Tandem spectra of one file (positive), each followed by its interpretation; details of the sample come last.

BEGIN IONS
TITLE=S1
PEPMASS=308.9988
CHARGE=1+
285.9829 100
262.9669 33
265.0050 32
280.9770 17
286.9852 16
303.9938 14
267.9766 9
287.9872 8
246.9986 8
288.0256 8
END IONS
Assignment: Reads as iron adduct ion (FeC11H13N2O3S+). RT 1.0 min.

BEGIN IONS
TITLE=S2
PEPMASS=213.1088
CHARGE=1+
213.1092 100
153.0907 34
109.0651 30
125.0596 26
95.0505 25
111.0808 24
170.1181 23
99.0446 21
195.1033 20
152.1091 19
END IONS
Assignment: Formula: undetermined. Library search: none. RT 1.2 min.

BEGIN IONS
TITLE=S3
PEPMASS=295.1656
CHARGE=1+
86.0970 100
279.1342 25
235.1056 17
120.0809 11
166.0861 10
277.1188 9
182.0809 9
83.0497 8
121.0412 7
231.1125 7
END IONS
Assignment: Tentatively H-Leu-Tyr-OH, CC(C)CC(N)C(=O)NC(Cc1ccc(O)cc1)C(=O)O or a related isomer (C15H22N2O4, [M+H]+). Class: Carboxylic acids and derivatives. RT 1.2 min.
Assigned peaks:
83.0497 = C5H7O+
86.0970 = C5H12N+
120.0809 = C8H10N+
166.0861 = C9H12NO2+
182.0809 = C9H12NO3+
231.1125 = C13H15N2O2+
279.1342 = C14H19N2O4+
Chance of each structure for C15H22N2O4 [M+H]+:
H-Leu-Tyr-OH, CC(C)CC(N)C(=O)NC(Cc1ccc(O)cc1)C(=O)O, p=0.53
Ile-Tyr, CCC(C)C(N)C(=O)NC(Cc1ccc(O)cc1)C(=O)O, p=0.11
other, p=0.36

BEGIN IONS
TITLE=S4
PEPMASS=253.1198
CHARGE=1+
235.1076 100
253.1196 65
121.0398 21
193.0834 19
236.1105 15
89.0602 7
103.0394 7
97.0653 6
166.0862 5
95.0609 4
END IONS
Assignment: Small ions: 103.0394 C4H7O3+, 97.0653 C6H9O+, 89.0602 C4H9O2+. Formula: undetermined. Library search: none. RT 1.2 min.

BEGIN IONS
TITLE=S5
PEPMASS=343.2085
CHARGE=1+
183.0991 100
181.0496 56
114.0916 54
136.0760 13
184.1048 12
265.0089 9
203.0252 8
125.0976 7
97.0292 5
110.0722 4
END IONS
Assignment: Best ion formula, uncertain: C16H32NaO6+. RT 1.0 min.

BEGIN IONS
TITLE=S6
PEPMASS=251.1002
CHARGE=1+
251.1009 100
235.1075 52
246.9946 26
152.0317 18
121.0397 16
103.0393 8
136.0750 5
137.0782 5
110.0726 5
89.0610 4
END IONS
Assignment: Composition C10H16N2NaO4+; not identified further. Another ion of the same compound would help confirm this. RT 1.1 min.

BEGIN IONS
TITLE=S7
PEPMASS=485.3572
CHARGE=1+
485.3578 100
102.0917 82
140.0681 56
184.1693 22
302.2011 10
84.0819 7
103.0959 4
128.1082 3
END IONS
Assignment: Best ion formula, uncertain: C26H49N2O6+. A better scan would help confirm this. RT 1.2 min.
Assigned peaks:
84.0819 = C5H10N+
102.0917 = C5H12NO+
184.1693 = C11H22NO+
485.3578 = precursor
Chance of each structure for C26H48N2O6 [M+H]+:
CC1(C)CC(OC(=O)CCC(=O)OC2CC(C)(C)N(CCO)C(C)(C)C2)CC(C)(C)N1CCO, p=0.44
other, p=0.56

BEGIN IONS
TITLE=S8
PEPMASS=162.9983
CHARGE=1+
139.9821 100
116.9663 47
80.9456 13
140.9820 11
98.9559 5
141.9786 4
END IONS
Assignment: Likely inorganic or metal-containing ion. RT 1.1 min.

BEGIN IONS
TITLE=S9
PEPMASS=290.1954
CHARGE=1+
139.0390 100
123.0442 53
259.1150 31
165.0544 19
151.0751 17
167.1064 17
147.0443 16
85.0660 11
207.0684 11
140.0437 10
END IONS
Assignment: Formula: undetermined. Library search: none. RT 1.3 min.

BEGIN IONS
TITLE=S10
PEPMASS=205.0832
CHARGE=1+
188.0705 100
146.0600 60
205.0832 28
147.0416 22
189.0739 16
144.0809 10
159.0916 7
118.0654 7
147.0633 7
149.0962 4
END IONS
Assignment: Best ion formula, uncertain: C10H14NaO3+. Some main peaks are unassigned, so the spectrum may be mixed. RT 1.3 min.

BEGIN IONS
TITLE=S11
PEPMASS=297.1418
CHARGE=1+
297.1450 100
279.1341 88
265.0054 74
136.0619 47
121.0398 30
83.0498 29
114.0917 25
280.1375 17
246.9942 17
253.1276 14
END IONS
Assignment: Small ions: 136.0619 C5H6N5+, 114.0917 C6H12NO+, 83.0498 C5H7O+. Formula: undetermined. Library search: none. RT 1.1 min.

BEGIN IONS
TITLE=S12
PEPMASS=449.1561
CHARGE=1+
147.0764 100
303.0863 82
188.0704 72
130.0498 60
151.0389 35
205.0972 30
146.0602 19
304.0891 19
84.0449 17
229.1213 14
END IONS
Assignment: C21H25N2O9+; most likely C21H24N2O9 as [M+H]+. No structure assigned. RT 1.1 min.
Assigned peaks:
84.0449 = C4H6NO+
130.0498 = C5H8NO3+
146.0602 = C9H8NO+
147.0764 = C5H11N2O3+
151.0389 = C8H7O3+
188.0704 = C11H10NO2+
205.0972 = C11H13N2O2+
303.0863 = C16H15O6+
Chance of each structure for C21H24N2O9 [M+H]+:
NC(=O)CCC(NCc1c(O)cc(O)c2c1OC(c1ccc(O)c(O)c1)C(O)C2)C(=O)O (in silico), p=0.15
other, p=0.85

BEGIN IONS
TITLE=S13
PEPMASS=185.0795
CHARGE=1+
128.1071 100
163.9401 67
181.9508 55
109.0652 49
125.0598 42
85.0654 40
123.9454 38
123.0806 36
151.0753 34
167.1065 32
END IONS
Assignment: C9H13O4+; most likely C9H12O4 as [M+H]+. No structure assigned. Some main peaks are unassigned, so the spectrum may be mixed. RT 1.2 min.

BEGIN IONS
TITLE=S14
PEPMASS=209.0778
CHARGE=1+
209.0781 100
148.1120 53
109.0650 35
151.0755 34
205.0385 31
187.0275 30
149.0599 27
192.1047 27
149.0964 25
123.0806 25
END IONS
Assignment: Best ion formula, uncertain: C9H14NaO4+. A better scan would help confirm this. RT 1.1 min.

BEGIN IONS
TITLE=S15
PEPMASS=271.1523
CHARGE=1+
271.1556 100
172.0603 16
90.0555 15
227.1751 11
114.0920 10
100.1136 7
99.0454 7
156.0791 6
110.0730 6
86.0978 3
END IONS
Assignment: Small ions: 114.0920 C6H12NO+, 90.0555 C3H8NO2+. Formula: undetermined. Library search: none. RT 1.2 min.

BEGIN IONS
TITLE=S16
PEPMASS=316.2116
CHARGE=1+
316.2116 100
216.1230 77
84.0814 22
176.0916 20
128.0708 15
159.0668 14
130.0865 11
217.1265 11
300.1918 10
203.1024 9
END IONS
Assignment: C16H30NO5+; most likely C16H29NO5 as [M+H]+. No structure assigned. A better scan would help confirm this. RT 1.3 min.
Assigned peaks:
84.0814 = C5H10N+
128.0708 = C6H10NO2+
130.0865 = C6H12NO2+
176.0916 = C7H14NO4+
216.1230 = C10H18NO4+
316.2116 = precursor
Chance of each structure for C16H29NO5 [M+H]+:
COC(=O)CCC(=O)OCCN1C(C)(C)CC(O)CC1(C)C, p=0.31
C=C(CC(=O)OC)OOCCN1C(C)(C)CC(O)CC1(C)C, p=0.20
other, p=0.49

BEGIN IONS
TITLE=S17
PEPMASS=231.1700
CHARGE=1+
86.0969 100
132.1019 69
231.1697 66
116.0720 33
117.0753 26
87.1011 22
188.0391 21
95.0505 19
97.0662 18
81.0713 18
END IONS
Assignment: C11H23N2O3+; most likely C11H22N2O3 as [M+H]+. No structure assigned. RT 1.1 min.

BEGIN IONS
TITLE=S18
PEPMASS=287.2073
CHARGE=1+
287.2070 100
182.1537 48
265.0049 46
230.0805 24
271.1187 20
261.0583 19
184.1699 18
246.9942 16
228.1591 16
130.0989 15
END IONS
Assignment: Formula: undetermined. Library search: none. RT 1.2 min.

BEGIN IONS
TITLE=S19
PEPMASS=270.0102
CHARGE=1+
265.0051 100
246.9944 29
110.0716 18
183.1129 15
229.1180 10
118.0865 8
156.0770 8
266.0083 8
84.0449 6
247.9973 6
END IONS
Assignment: Formula: undetermined. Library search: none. RT 1.0 min.

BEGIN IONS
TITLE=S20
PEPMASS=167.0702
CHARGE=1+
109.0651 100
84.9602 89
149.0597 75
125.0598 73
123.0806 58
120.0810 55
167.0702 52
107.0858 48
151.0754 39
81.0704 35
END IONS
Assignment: Precursor loses H2O to 149.0597, C2H2O to 125.0598, CO2 to 123.0806, C3H2O3 to 81.0704. Small ions: 125.0598 C7H9O2+, 123.0806 C8H11O+, 109.0651 C7H9O+, 107.0858 C8H11+, 81.0704 C6H9+. Formula: undetermined. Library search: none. RT 1.1 min.

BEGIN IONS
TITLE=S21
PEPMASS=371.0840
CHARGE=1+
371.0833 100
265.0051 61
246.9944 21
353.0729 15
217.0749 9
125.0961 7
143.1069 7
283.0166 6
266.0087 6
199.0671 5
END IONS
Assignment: Small ions: 143.1069 C8H15O2+, 125.0961 C8H13O+. Formula: undetermined. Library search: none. RT 1.0 min.

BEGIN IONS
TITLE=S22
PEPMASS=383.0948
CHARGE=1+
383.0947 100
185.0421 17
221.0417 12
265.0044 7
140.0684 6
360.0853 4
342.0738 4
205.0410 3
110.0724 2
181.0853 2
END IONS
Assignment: Tentatively COC(=O)c1cc(O)c(OC2OC(CO)C(O)C(O)C2O)c(OC)c1 or a related isomer (C15H20O10, [M+Na]+). RT 1.1 min.
Assigned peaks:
181.0853 = C10H13O3+
185.0421 = C6H10NaO5+
221.0417 = C9H10NaO5+
383.0947 = precursor

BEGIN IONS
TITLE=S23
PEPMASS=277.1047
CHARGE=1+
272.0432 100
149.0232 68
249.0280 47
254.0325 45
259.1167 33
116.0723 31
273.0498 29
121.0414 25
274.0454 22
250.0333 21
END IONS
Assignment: Formula: undetermined. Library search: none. RT 1.0 min.

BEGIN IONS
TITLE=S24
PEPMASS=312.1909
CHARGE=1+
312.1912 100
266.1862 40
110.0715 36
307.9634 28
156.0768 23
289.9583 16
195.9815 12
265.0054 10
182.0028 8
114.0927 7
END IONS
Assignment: C15H26N3O4+; most likely C15H25N3O4 as [M+H]+. No structure assigned. RT 1.0 min.

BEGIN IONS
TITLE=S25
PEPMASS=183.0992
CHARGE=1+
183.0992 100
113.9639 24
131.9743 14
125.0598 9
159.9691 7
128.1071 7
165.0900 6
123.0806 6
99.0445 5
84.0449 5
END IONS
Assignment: Composition C6H11N6O+; not identified further. RT 1.1 min.

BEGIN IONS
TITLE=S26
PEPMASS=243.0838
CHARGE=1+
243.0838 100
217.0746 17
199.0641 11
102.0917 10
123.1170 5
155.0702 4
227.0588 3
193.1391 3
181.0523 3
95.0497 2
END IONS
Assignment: Best ion formula, uncertain: C9H16NaO6+. Another ion of the same compound would help confirm this. RT 1.0 min.

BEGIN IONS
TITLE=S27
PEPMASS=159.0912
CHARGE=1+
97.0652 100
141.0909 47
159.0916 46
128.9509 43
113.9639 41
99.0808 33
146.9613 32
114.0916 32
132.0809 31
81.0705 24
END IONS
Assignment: Precursor loses HCN to 132.0809. Small ions: 132.0809 C9H10N+, 114.0916 C6H12NO+, 99.0808 C6H11O+, 97.0652 C6H9O+, 81.0705 C6H9+. Formula: undetermined. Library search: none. RT 1.1 min.

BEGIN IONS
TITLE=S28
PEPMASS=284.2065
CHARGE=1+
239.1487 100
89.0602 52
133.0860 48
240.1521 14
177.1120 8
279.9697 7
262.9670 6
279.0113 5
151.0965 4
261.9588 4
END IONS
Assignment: Tentatively 3,6,9,12,15-Pentaoxaheptadecan-1-ol, CCOCCOCCOCCOCCOCCO (C12H26O6, [M+NH4]+). Class: Organooxygen compounds. RT 1.0 min.
Assigned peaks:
89.0602 = C4H9O2+
133.0860 = C6H13O3+
151.0965 = C6H15O4+
239.1487 = C10H23O6+
Chance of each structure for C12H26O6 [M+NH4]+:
3,6,9,12,15-Pentaoxaheptadecan-1-ol, CCOCCOCCOCCOCCOCCO, p=0.54
other, p=0.46

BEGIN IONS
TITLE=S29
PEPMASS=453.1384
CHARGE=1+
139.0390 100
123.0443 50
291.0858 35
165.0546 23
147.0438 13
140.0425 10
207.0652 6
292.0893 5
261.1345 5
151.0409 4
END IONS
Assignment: Tentatively Catechin 7-O-glucopyranoside, OCC1OC(Oc2cc(O)c3c(c2)OC(c2ccc(O)c(O)c2)C(O)C3)C(O)C(O)C1O or a related isomer (C21H24O11, [M+H]+). Class: Flavonoids. RT 1.0 min.
Assigned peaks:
123.0443 = C7H7O2+
139.0390 = C7H7O3+
147.0438 = C9H7O2+
165.0546 = C9H9O3+
207.0652 = C11H11O4+
291.0858 = C15H15O6+
Chance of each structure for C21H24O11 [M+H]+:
Catechin 7-O-glucopyranoside, OCC1OC(Oc2cc(O)c3c(c2)OC(c2ccc(O)c(O)c2)C(O)C3)C(O)C(O)C1O, p=0.50
Catechin-5-O-glucoside, OCC1OC(Oc2cc(O)cc3c2CC(O)C(c2ccc(O)c(O)c2)O3)C(O)C(O)C1O, p=0.17
Catechin 4'-O-glucopyranoside, OCC1OC(Oc2ccc(C3Oc4cc(O)cc(O)c4CC3O)cc2O)C(O)C(O)C1O, p=0.07
Catechin 3'-glucoside, OCC1OC(Oc2cc(C3Oc4cc(O)cc(O)c4CC3O)ccc2O)C(O)C(O)C1O, p=0.05
other, p=0.21

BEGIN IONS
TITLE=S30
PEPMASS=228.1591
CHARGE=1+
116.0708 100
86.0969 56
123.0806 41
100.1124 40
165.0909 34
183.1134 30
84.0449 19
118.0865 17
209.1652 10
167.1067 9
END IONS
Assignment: C12H22NO3+; most likely C12H21NO3 as [M+H]+. No structure assigned. RT 1.3 min.
Assigned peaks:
84.0449 = C4H6NO+
86.0969 = C5H12N+
100.1124 = C6H14N+
116.0708 = C5H10NO2+
118.0865 = C5H12NO2+
123.0806 = C8H11O+
165.0909 = C10H13O2+
167.1067 = C10H15O2+

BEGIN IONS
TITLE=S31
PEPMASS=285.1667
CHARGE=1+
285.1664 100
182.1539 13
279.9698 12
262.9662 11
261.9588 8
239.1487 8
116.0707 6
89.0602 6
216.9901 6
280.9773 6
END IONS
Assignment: Small ions: 89.0602 C4H9O2+. Formula: undetermined. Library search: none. RT 1.2 min.

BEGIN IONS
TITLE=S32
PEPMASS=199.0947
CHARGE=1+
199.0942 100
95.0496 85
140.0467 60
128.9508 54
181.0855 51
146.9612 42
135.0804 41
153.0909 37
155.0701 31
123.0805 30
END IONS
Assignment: Precursor loses H2O to 181.0855. Small ions: 135.0804 C9H11O+, 123.0805 C8H11O+. Formula: undetermined. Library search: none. RT 1.2 min.

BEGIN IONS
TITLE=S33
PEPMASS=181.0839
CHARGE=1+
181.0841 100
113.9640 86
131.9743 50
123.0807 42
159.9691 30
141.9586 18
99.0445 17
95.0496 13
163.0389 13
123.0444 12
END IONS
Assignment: Best ion formula, uncertain: C8H14NaO3+. The call may need more than this one scan. Some main peaks are unassigned, so the spectrum may be mixed. RT 1.2 min.

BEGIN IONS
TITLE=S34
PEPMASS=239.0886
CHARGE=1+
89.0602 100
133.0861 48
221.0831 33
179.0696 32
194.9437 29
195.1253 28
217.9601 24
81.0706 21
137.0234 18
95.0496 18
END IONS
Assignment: Small ions: 133.0861 C6H13O3+, 95.0496 C6H7O+, 89.0602 C4H9O2+, 81.0706 C6H9+. Formula: undetermined. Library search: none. RT 1.2 min.

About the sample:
Organism: Homo sapiens
Acquired on: Q Exactive
Preparation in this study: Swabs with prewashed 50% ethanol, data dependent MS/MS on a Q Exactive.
Extract: 50% ethanol swab
Material: skin or object surface swab
Dataset: MS Group 4 Person 4.1 through 4.4
Repository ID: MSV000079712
